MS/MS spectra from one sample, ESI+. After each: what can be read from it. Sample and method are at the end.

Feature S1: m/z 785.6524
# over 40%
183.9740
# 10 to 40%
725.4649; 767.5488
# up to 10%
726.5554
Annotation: Best ion formula, uncertain: C45H90N2O6P+. Eluted at 22.6 min.

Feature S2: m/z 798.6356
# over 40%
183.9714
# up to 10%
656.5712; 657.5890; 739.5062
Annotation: Best ion formula, uncertain: C46H89NO7P+. This scan alone may not settle the call. Much of the strong signal is not assigned to this ion. Eluted at 22.4 min.

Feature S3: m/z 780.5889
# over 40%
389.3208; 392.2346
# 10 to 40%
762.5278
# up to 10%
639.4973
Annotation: Best ion formula, uncertain: C45H83NO7P+. This scan alone may not settle the call. Eluted at 22.7 min.
Assigned peaks: 392.2346 C22H35NO3P+; 389.3208 C29H41+

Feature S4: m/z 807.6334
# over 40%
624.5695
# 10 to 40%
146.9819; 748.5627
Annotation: Tentatively the lipid SM 40:2;O2 (C45H89N2O6P, [M+Na]+). Eluted at 22.4 min.
Assigned peaks: 748.5627 C42H80NNaO6P+ (C3H9N lost); 146.9819 C2H5NaO4P+

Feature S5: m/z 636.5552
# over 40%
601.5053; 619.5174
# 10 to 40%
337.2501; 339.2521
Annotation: Ion formula C39H74NO5+; adduct and structure open. This scan alone may not settle the call. Eluted at 22.4 min.

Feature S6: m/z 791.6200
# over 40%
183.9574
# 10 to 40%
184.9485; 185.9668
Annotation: Best ion formula, uncertain: C47H84NO8+. The selected precursor is its M+1 isotope peak. Eluted at 22.2 min.

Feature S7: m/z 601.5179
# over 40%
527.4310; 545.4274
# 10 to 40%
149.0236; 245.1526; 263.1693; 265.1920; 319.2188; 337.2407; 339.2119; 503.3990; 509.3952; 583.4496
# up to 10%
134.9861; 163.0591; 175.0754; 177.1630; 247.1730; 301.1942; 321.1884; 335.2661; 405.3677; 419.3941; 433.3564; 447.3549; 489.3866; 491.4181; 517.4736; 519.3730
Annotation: Best ion formula, uncertain: C39H69O4+. This scan alone may not settle the call. Much of the strong signal is not assigned to this ion. Eluted at 22.5 min.

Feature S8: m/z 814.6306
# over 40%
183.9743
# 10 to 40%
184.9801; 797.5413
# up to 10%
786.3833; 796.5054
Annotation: Best ion formula, uncertain: C46H89NO8P+. Much of the strong signal is not assigned to this ion. Eluted at 22.6 min.

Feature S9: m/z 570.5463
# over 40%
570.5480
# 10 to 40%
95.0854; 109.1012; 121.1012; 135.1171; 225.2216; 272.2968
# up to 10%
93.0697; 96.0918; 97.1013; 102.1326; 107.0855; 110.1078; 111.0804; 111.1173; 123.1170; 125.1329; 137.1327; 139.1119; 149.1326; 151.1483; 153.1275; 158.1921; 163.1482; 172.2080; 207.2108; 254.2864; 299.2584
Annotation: Low-mass fragments fit 163.1482 C12H19+, 151.1483 C11H19+, 149.1326 C11H17+, 139.1119 C9H15O+, 137.1327 C10H17+, 135.1171 C10H15+, 125.1329 C9H17+, 123.1170 C9H15+, 121.1012 C9H13+, 111.1173 C8H15+, 111.0804 C7H11O+, 109.1012 C8H13+, 107.0855 C8H11+, 97.1013 C7H13+, 95.0854 C7H11+, 93.0697 C7H9+. Eluted at 22.6 min.

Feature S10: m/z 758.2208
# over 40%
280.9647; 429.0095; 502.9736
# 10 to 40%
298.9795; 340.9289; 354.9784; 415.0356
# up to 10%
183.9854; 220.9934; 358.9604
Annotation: Likely siloxane background ion. This scan alone may not settle the call. Eluted at 22.7 min.

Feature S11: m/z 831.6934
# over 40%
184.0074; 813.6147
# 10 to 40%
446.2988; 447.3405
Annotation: C47H96N2O7P+; most likely C47H95N2O7P as [M+H]+. No structure assigned. This scan alone may not settle the call. Eluted at 22.7 min.

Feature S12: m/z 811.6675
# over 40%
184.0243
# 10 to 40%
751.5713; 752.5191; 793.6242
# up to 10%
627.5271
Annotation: Best ion formula, uncertain: C47H92N2O6P+. This scan alone may not settle the call. Eluted at 22.6 min.

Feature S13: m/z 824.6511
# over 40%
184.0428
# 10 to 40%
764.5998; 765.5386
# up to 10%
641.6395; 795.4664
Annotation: Best ion formula, uncertain: C48H91NO7P+. This scan alone may not settle the call. Eluted at 22.7 min.

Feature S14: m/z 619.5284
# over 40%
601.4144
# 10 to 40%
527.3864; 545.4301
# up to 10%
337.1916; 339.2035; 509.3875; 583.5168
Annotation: Ion formula C39H71O5+; adduct and structure open. This scan alone may not settle the call. Much of the strong signal is not assigned to this ion. Eluted at 22.5 min.

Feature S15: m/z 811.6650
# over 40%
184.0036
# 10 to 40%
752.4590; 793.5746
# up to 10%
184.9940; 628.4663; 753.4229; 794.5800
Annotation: Best ion formula, uncertain: C47H92N2O6P+. This scan alone may not settle the call. Eluted at 22.2 min.

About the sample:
Sample origin: Homo sapiens
Mass spectrometer: LTQ Velos ETD
Study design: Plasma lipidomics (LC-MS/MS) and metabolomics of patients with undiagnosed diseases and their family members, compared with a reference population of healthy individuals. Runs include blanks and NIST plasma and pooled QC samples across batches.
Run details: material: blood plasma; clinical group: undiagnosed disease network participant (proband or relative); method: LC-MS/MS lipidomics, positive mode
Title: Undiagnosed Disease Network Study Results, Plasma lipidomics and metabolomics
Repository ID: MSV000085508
